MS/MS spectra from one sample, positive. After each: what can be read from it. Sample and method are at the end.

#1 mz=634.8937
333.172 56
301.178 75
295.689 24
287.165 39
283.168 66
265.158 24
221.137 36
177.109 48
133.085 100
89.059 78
Fragments with one fitting formula: 89.059 C4H9O2+. tR 216 s.

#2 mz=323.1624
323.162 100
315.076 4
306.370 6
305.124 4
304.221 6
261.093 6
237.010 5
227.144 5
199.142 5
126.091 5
Ion formula probably C19H24NaO3+. This ion alone may not settle the call. tR 220 s.

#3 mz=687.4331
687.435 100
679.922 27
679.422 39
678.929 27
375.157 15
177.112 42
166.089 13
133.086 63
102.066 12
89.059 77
Fragments with one fitting formula: 102.066 C3H8N3O+, 89.059 C4H9O2+. tR 220 s.

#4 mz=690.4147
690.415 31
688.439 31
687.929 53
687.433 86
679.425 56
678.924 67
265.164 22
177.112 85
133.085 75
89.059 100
Fragments with one fitting formula: 89.059 C4H9O2+. tR 221 s.

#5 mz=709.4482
701.941 32
701.440 25
700.959 42
700.916 24
339.717 22
221.139 42 C13H19NO2+•
177.113 57 C8H17O4+
175.113 24 C12H15O+
133.085 100 C6H13O3+
89.060 70 C4H9O2+
Ion formula probably C34H65N2O13+. This ion alone may not settle the call. tR 222 s.

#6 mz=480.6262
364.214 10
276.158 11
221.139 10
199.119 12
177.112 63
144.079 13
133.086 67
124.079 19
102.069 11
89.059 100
Fragments with one fitting formula: 89.059 C4H9O2+. tR 222 s.

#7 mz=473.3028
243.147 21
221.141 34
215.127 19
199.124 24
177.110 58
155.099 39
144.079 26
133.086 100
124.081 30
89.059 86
Fragments with one fitting formula: 133.086 C6H13O3+, 89.059 C4H9O2+. tR 222 s.

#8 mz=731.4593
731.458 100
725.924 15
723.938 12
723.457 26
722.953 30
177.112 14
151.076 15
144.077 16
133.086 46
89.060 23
Fragments with one fitting formula: 133.086 C6H13O3+, 89.060 C4H9O2+. tR 223 s.

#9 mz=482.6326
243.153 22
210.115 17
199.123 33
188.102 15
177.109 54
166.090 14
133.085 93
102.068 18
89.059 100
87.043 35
Fragments with one fitting formula: 89.059 C4H9O2+, 87.043 C4H7O2+. tR 223 s.

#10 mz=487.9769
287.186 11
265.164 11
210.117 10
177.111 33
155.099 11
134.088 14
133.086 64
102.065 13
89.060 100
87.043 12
Fragments with one fitting formula: 89.060 C4H9O2+. tR 223 s.

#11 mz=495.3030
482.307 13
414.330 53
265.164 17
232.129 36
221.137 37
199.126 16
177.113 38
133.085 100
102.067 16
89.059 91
Fragments with one fitting formula: 89.059 C4H9O2+. tR 223 s.

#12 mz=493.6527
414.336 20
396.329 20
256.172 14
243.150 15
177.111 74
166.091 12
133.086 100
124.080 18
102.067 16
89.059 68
Fragments with one fitting formula: 133.086 C6H13O3+, 89.059 C4H9O2+. tR 223 s.

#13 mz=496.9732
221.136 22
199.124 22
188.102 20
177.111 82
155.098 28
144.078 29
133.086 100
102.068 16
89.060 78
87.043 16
Fragments with one fitting formula: 133.086 C6H13O3+, 89.060 C4H9O2+. tR 224 s.

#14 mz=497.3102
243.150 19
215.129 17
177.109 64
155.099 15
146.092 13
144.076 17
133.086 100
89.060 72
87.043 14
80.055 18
Ion formula probably C27H45O8+. tR 224 s.

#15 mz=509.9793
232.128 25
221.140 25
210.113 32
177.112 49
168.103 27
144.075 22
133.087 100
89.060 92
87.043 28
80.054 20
Fragments with one fitting formula: 168.103 C9H14NO2+, 89.060 C4H9O2+, 87.043 C4H7O2+. tR 225 s.

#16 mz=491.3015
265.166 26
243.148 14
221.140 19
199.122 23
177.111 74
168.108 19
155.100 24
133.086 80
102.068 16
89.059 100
Ion formula probably C28H43O7+. A better scan would help confirm this. tR 225 s.

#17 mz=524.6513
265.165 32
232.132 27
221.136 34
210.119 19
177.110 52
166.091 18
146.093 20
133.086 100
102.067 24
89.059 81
Fragments with one fitting formula: 133.086 C6H13O3+, 89.059 C4H9O2+. tR 225 s.

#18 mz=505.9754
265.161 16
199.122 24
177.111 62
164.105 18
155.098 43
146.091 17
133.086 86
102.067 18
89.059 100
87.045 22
Fragments with one fitting formula: 146.091 C5H12N3O2+, 89.059 C4H9O2+, 87.045 C4H7O2+. tR 226 s.

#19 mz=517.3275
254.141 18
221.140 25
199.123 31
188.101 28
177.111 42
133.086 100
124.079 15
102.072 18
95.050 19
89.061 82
Ion formula probably C27H50O7P+. A better scan would help confirm this. tR 226 s.

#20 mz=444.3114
444.310 9 C27H42NO4+ precursor
430.339 6
429.317 14
428.316 62
428.258 6
427.300 21
426.299 100 C27H40NO3+ (H2O lost)
273.217 5
269.190 6 C19H25O+ (C8H17NO3 lost)
128.076 6
Ion C27H42NO4+, likely [M+H]+ of C27H41NO4; structure open. A better scan would help confirm this. tR 226 s.

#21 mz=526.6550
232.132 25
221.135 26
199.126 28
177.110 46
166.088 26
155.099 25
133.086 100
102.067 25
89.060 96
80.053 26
Fragments with one fitting formula: 133.086 C6H13O3+, 89.060 C4H9O2+. tR 226 s.

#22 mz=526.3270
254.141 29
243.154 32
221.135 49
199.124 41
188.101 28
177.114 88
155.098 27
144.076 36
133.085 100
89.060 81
Fragments with one fitting formula: 144.076 C5H10N3O2+, 89.060 C4H9O2+. tR 227 s.

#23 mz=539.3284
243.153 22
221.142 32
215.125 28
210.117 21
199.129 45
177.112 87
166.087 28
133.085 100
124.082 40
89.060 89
Fragments with one fitting formula: 166.087 C9H12NO2+, 89.060 C4H9O2+. tR 227 s.

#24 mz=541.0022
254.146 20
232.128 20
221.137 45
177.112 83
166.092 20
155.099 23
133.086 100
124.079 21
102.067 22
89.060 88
Fragments with one fitting formula: 89.060 C4H9O2+. tR 228 s.

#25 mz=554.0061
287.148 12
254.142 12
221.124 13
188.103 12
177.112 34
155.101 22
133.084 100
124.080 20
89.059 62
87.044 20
Fragments with one fitting formula: 89.059 C4H9O2+, 87.044 C4H7O2+. tR 228 s.

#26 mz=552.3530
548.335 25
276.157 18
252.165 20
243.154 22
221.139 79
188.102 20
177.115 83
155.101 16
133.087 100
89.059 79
Fragments with one fitting formula: 89.059 C4H9O2+. tR 228 s.

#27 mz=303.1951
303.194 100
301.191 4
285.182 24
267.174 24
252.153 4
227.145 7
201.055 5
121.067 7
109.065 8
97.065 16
Composition C19H27O3+; not identified further. tR 229 s.

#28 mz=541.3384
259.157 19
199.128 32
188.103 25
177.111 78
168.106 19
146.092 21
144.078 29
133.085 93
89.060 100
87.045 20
Fragments with one fitting formula: 146.092 C5H12N3O2+, 89.060 C4H9O2+, 87.045 C4H7O2+. tR 229 s.

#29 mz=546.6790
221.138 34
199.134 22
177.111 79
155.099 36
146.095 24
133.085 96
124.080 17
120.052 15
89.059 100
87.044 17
Fragments with one fitting formula: 89.059 C4H9O2+, 87.044 C4H7O2+. tR 229 s.

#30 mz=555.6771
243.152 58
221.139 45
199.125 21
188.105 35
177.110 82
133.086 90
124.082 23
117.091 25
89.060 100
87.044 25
Fragments with one fitting formula: 117.091 C6H13O2+, 89.060 C4H9O2+, 87.044 C4H7O2+. tR 229 s.

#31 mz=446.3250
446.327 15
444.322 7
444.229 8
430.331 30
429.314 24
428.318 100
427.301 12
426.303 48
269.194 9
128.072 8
Composition C27H44NO4+; not identified further. A better scan would help confirm this. tR 230 s.

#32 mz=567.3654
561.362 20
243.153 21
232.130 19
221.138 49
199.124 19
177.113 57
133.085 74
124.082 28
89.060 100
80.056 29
Ion formula probably C28H56O9P+. tR 230 s.

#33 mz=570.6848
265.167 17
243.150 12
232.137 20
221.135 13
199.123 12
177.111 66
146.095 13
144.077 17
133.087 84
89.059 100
Fragments with one fitting formula: 89.059 C4H9O2+. tR 230 s.

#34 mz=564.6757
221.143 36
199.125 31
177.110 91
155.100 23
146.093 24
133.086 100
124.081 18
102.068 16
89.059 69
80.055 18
Fragments with one fitting formula: 133.086 C6H13O3+, 89.059 C4H9O2+. tR 231 s.

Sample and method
Organism or sample type: Homo sapiens
Instrument: maXis
Study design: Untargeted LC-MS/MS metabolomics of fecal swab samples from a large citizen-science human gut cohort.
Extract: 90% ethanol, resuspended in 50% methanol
Material: feces
Clinical group: healthy
Title: AmericanGut3K dataset
Keywords: Fecal
Repository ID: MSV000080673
